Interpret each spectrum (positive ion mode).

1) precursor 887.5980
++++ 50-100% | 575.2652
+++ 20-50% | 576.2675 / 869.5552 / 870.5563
Reads as siloxane background ion. This scan alone may not settle the call. It comes off at 646 s.

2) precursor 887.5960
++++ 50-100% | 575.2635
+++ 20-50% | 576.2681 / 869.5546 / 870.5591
Reads as siloxane background ion. This scan alone may not settle the call. It comes off at 649 s.

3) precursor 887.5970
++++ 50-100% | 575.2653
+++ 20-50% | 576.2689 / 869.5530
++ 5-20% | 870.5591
Reads as siloxane background ion. This scan alone may not settle the call. It comes off at 650 s.

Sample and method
Source: Camellia sinensis
Sample: material: green tea
Dataset: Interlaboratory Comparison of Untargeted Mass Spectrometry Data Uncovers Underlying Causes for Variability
Keywords: natural products, green tea, comparison
